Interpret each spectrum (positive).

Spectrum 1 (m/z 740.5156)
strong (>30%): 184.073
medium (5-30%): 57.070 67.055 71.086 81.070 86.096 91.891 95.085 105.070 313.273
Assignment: Small ions: 105.070 C8H9+, 95.085 C7H11+, 86.096 C5H12N+, 81.070 C6H9+, 71.086 C5H11+, 67.055 C5H7+, 57.070 C4H9+. Retention time: 6.5 min.

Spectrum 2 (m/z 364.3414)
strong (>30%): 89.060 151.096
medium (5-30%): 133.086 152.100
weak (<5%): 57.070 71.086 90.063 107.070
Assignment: Tentatively 2-[2-(2-tetradecoxyethoxy)ethoxy]ethanol, CCCCCCCCCCCCCCOCCOCCOCCO or a related isomer (C20H42O4, [M+NH4]+). Estimated probability 0.52. Retention time: 6.6 min.
Peaks: 151.096 C6H15O4+
Structure candidates for C20H42O4 [M+NH4]+, most likely first: 2-[2-(2-tetradecoxyethoxy)ethoxy]ethanol, CCCCCCCCCCCCCCOCCOCCOCCO 52%; 2-[2-(2-tetradecan-2-yloxyethoxy)ethoxy]ethanol, CCCCCCCCCCCCC(C)OCCOCCOCCO 5%; none of these 43%

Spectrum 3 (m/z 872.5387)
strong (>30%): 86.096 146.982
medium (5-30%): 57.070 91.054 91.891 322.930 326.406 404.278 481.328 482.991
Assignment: Small ions: 91.054 C7H7+, 86.096 C5H12N+, 57.070 C4H9+. Retention time: 6.5 min.

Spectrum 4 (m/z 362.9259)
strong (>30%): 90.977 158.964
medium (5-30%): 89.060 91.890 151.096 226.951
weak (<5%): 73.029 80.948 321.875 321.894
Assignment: Likely salt cluster ion: C5H5O10Na6+. Estimated probability 0.94. Retention time: 6.5 min.

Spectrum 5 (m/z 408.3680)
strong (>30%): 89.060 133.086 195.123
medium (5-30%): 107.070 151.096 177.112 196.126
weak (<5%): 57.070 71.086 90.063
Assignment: Tentatively 2-[2-[2-(2-tetradecoxyethoxy)ethoxy]ethoxy]ethanol, CCCCCCCCCCCCCCOCCOCCOCCOCCO or a related isomer (C22H46O5, [M+NH4]+). Estimated probability 0.64. Retention time: 6.6 min.
Peaks: 107.070 C4H11O3+; 151.096 C6H15O4+; 195.123 C8H19O5+
Structure candidates for C22H46O5 [M+NH4]+, most likely first: 2-[2-[2-(2-tetradecoxyethoxy)ethoxy]ethoxy]ethanol, CCCCCCCCCCCCCCOCCOCCOCCOCCO 64%; none of these 36%

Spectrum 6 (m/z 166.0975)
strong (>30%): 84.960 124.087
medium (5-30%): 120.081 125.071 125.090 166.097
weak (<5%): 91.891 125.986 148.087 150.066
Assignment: C8H12N3O+; most likely C8H11N3O as [M+H]+. No structure assigned. Estimated probability 0.76. Retention time: 6.6 min.
Peaks: 124.087 C6H10N3+ loss of C2H2O; 125.071 C6H9N2O+ loss of C2H3N; 166.097 C8H12N3O+ (precursor)

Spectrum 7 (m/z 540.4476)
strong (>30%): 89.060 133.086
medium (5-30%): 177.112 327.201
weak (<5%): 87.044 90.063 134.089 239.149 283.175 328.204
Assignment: Tentatively CCCCCCCCCCCCCCOCCOCCOCCOCCOCCOCCOCCO or a related isomer (C28H58O8, [M+NH4]+). Likely class: Organooxygen compounds. Estimated probability 0.60. Retention time: 6.5 min.
Peaks: 327.201 C14H31O8+
Structure candidates for C28H58O8 [M+NH4]+, most likely first: CCCCCCCCCCCCCCOCCOCCOCCOCCOCCOCCOCCO 60%; none of these 40%

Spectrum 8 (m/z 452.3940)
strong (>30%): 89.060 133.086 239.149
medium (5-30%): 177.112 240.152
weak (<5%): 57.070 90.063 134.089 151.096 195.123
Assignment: [M+NH4]+ of C24H50O6; probably CCCCCCCCCCCCCCOCCOCCOCCOCCOCCO or a near isomer. Estimated probability 0.74. Retention time: 6.6 min.
Peaks: 151.096 C6H15O4+; 195.123 C8H19O5+; 239.149 C10H23O6+
Structure candidates for C24H50O6 [M+NH4]+, most likely first: CCCCCCCCCCCCCCOCCOCCOCCOCCOCCO 74%; none of these 26%

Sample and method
Organism: Mus sp.
Mass spectrometer: Q Exactive
Preparation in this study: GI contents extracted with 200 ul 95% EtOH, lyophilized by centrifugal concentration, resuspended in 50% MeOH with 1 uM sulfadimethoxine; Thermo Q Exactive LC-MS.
Material: large intestine lumen contents
Title: Mice GI lumen contents
Repository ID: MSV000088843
